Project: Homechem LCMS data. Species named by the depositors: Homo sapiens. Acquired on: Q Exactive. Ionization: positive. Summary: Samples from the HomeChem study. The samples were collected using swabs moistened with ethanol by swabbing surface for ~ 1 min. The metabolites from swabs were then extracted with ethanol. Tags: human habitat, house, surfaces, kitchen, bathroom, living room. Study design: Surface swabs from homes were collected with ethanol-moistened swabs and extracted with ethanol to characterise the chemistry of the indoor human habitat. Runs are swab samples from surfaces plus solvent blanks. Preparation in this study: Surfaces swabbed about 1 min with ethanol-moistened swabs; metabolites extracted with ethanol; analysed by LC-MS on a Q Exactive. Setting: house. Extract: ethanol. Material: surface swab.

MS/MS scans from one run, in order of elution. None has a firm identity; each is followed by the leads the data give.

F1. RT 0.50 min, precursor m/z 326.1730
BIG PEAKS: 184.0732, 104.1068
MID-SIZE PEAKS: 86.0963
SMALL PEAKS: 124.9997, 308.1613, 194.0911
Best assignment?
Ion C13H29NO6P+, likely [M+H]+ of C13H28NO6P; structure open. Confidence 0.76.
Peak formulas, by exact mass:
  86.0963 C5H12N+
  104.1068 C5H14NO+
  124.9997 C2H6O4P+
  184.0732 C5H15NO4P+
  308.1613 C13H27NO5P+

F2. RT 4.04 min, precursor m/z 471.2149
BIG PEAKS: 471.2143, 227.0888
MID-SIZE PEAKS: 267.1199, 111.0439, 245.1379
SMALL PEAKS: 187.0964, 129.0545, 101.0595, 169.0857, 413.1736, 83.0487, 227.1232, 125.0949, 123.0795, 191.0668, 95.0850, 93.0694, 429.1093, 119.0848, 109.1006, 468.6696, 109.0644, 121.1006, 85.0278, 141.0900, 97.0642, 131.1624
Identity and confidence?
Low-mass fragments fit 129.0545 C6H9O3+, 111.0439 C6H7O2+, 101.0595 C5H9O2+, 83.0487 C5H7O+. Formula: undetermined. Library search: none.

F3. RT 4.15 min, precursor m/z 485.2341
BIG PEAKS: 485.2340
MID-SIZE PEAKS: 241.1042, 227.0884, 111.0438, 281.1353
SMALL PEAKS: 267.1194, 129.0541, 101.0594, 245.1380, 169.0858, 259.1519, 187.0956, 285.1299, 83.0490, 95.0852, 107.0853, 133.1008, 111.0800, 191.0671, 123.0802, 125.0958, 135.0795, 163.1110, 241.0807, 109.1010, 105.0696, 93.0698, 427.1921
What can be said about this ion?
Ion C22H38NaO10+, likely [M+Na]+ of C22H38O10; structure open. Confidence 0.85.
Peak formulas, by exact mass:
  83.0490 C5H7O+
  93.0698 C7H9+
  95.0852 C7H11+
  101.0594 C5H9O2+
  105.0696 C8H9+
  107.0853 C8H11+
  109.1010 C8H13+
  111.0438 C6H7O2+
  111.0800 C7H11O+
  123.0802 C8H11O+
  129.0541 C6H9O3+
  133.1008 C10H13+
  135.0795 C9H11O+
  163.1110 C11H15O+
  169.0858 C9H13O3+
  187.0956 C9H15O4+
  191.0671 C9H12NaO3+
  227.0884 C9H16NaO5+
  241.1042 C10H18NaO5+
  245.1380 C12H21O5+
  259.1519 C11H24NaO5+
  267.1194 C12H20NaO5+
  281.1353 C13H22NaO5+
  285.1299 C12H22NaO6+
  427.1921 C19H32NaO9+
  485.2340 C22H38NaO10+ (precursor)

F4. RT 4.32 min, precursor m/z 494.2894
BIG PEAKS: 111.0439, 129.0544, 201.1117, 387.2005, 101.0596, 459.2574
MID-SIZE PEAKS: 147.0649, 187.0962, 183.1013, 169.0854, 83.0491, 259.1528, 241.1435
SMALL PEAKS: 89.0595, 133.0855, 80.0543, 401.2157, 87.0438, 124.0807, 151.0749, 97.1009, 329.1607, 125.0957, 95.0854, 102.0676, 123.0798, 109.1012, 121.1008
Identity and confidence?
Tentative formulas, best first: C30H40NO5+, score 0.60. Under C30H40NO5+: fragments: 259.1528 C13H23O5+, 241.1435 C13H21O4+, 201.1117 C10H17O4+, 187.0962 C9H15O4+, 183.1013 C10H15O3+, 169.0854 C9H13O3+, 151.0749 C9H11O2+, 147.0649 C6H11O4+, 129.0544 C6H9O3+, 111.0439 C6H7O2+, 101.0596 C5H9O2+, 87.0438 C4H7O2+, 83.0491 C5H7O+. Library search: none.

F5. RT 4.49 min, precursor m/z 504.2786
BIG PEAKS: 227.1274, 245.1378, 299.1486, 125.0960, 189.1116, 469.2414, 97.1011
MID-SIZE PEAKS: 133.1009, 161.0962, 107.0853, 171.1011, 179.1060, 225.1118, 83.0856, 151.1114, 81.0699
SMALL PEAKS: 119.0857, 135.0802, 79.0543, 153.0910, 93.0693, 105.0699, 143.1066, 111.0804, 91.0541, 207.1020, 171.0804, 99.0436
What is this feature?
Best ion formula, uncertain: C24H42NO10+. This scan alone may not settle the call. Confidence 0.53.
Peak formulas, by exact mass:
  79.0543 C6H7+
  81.0699 C6H9+
  83.0856 C6H11+
  91.0541 C7H7+
  93.0693 C7H9+
  97.1011 C7H13+
  99.0436 C5H7O2+
  105.0699 C8H9+
  107.0853 C8H11+
  111.0804 C7H11O+
  119.0857 C9H11+
  133.1009 C10H13+
  135.0802 C9H11O+
  143.1066 C8H15O2+
  151.1114 C10H15O+
  153.0910 C9H13O2+
  161.0962 C11H13O+
  171.0804 C12H11O+
  171.1011 C9H15O3+
  179.1060 C11H15O2+
  189.1116 C9H17O4+
  207.1020 C12H15O3+
  225.1118 C12H17O4+
  227.1274 C12H19O4+
  245.1378 C12H21O5+
  299.1486 C15H23O6+
  469.2414 C24H37O9+

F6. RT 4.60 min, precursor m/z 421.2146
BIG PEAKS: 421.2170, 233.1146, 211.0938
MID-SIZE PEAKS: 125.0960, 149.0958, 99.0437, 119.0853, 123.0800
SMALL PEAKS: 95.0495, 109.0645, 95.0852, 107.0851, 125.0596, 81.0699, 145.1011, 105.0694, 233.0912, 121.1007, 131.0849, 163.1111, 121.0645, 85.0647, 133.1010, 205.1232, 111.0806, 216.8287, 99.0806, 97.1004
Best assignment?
Low-mass fragments fit 149.0958 C10H13O+, 145.1011 C11H13+, 125.0596 C7H9O2+, 123.0800 C8H11O+, 119.0853 C9H11+, 109.0645 C7H9O+, 107.0851 C8H11+, 105.0694 C8H9+, 99.0437 C5H7O2+, 95.0852 C7H11+, 95.0495 C6H7O+, 81.0699 C6H9+. Formula: undetermined. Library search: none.

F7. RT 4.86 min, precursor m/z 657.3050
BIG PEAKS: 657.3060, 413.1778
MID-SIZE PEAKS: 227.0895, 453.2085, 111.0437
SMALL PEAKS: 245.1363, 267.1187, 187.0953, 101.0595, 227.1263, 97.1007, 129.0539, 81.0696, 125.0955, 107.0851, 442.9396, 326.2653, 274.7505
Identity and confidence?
Low-mass fragments fit 129.0539 C6H9O3+, 111.0437 C6H7O2+, 107.0851 C8H11+, 101.0595 C5H9O2+, 97.1007 C7H13+, 81.0696 C6H9+. Formula: undetermined. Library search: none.

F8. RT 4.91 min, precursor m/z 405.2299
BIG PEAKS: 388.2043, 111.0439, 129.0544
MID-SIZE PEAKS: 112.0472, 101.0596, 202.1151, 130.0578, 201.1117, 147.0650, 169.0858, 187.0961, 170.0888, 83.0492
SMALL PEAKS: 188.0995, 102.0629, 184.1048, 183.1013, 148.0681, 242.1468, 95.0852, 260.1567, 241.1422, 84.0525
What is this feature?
Mass differences fit NH3 to 388.2043. Low-mass fragments fit 169.0858 C9H13O3+, 147.0650 C6H11O4+, 129.0544 C6H9O3+, 111.0439 C6H7O2+, 101.0596 C5H9O2+, 83.0492 C5H7O+. Formula: undetermined. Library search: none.
